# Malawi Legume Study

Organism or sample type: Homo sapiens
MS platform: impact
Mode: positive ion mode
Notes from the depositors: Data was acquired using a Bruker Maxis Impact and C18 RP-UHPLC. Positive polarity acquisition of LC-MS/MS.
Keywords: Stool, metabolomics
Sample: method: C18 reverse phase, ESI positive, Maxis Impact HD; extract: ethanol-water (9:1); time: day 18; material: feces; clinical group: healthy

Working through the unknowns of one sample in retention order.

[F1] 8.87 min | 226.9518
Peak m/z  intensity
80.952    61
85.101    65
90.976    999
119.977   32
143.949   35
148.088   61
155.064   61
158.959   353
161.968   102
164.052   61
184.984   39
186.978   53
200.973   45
Likely inorganic or metal-containing ion.

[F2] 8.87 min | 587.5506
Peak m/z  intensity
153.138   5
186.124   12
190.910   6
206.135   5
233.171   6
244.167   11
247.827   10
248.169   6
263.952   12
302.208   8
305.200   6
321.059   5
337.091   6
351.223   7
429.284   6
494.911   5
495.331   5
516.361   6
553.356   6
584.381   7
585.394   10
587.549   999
Tentative composition C36H72N2NaO2+. Another ion of the same compound would help confirm this.

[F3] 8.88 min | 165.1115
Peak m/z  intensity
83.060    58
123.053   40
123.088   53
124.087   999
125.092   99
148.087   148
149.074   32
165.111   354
Small ions: 148.087 C8H10N3+, 83.060 C4H7N2+.

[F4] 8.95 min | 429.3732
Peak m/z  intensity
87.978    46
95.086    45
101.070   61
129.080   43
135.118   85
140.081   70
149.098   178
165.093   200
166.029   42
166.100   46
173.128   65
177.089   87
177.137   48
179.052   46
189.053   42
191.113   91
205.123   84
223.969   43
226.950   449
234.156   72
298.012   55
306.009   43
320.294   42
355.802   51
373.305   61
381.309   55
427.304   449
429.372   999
Composition C29H49O2+; not identified further. This scan alone may not settle the call.

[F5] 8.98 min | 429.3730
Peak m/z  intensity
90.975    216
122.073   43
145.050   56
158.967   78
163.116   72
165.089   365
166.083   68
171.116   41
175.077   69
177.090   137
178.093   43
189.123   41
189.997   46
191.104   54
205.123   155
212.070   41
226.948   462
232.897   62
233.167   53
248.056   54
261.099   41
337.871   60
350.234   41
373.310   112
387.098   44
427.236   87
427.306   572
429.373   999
Composition C29H49O2+; not identified further. This scan alone may not settle the call.

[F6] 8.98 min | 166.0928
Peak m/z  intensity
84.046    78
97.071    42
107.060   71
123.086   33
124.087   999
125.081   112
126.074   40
Unassigned.

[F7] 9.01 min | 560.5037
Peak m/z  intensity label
87.043    88        C4H7O2+
108.043   66
123.117   136       C9H15+
133.092   68
148.007   70
158.965   152
184.887   93
190.924   72
233.147   93
264.269   831       C18H34N+
265.256   75
270.282   91
282.279   349       C18H36NO+
295.897   127
299.307   102
309.203   77
309.329   88
310.305   136
327.334   79
337.097   143
343.099   68
389.419   79
393.165   104
542.437   86
542.491   999       C36H64NO2+ (H2O lost)
543.503   308       C36H65NO2+•
544.502   72
558.360   68
Probably Cer 36:4;O2, C36H65NO3, as [M+H]+.

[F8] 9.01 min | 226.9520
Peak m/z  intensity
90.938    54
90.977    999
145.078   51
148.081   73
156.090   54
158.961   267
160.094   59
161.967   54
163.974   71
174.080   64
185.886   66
Likely inorganic or metal-containing ion.

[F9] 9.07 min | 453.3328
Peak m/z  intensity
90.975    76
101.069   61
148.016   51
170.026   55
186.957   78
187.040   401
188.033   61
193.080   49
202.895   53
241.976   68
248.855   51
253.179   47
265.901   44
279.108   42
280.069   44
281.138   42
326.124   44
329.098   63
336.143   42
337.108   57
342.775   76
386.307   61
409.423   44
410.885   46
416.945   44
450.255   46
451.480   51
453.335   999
Tentative composition C30H45O3+. This scan alone may not settle the call.

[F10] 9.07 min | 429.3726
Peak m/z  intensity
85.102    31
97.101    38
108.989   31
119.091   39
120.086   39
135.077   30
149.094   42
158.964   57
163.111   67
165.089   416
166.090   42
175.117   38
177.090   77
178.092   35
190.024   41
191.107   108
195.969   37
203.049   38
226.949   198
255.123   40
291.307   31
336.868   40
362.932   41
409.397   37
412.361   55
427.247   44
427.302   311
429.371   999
Composition C29H49O2+; not identified further.

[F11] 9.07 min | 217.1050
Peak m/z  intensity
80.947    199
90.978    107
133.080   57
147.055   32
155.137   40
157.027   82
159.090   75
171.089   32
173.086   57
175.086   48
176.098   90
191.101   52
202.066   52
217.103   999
Likely inorganic or metal-containing ion. This scan alone may not settle the call.

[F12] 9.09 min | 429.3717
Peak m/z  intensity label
90.976    80
109.106   25
119.085   26        C9H11+
130.080   25
137.093   36
139.076   44        C8H11O2+
149.097   46        C10H13O+
151.077   37
158.963   32
160.081   30
163.114   102
165.090   635       C10H13O2+
166.093   79
167.071   81
173.137   28
177.093   70
189.129   36        C13H17O+
191.107   114       C12H15O2+
205.123   57        C13H17O2+
219.142   33
226.952   87
247.174   37
261.183   68
373.314   25
401.340   52        C27H45O2+ (C2H4 lost)
427.233   50
427.307   147
429.373   999       precursor
Composition C29H49O2+; not identified further. This scan alone may not settle the call.

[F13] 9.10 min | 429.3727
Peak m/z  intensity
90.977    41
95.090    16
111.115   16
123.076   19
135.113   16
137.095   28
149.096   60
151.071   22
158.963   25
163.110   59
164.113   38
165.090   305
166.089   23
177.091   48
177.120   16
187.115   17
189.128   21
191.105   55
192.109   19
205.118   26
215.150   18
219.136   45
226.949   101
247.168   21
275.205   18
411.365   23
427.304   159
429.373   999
Composition C29H49O2+; not identified further.

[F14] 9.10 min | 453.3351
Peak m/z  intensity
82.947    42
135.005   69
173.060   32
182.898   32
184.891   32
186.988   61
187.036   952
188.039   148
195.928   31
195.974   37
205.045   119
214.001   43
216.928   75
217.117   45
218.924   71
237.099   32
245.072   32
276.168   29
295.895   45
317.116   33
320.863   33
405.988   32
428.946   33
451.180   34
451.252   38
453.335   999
Tentative composition C30H45O3+. This scan alone may not settle the call. Some main peaks are unassigned, so the spectrum may be mixed.

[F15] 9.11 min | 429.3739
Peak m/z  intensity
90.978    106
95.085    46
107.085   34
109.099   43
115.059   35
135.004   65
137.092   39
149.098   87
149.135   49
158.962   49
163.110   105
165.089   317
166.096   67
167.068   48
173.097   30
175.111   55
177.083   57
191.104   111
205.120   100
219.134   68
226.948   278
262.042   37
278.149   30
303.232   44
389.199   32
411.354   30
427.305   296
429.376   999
Composition C29H49O2+; not identified further. This scan alone may not settle the call.

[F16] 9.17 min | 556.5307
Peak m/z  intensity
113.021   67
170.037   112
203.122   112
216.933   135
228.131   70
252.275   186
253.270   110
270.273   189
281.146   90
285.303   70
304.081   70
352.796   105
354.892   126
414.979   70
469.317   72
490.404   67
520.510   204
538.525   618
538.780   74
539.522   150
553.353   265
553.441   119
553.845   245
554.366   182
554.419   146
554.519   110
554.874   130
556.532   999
Tentative composition C34H70NO4+.

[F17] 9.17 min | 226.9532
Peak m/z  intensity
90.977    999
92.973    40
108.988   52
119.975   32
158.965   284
Likely inorganic or metal-containing ion.

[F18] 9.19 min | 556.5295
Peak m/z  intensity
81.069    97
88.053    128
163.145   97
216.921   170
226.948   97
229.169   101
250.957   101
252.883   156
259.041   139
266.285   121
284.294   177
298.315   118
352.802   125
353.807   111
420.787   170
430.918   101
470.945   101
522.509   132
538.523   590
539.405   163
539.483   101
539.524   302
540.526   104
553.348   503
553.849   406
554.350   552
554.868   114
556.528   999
Tentative composition C34H70NO4+. Some main peaks are unassigned, so the spectrum may be mixed.

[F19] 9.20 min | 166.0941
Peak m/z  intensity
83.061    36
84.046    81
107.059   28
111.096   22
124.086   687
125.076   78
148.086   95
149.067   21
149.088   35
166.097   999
Small ions: 83.061 C4H7N2+. Candidate ion formulas, none certain: C6H13N3NaO+ 0.15.
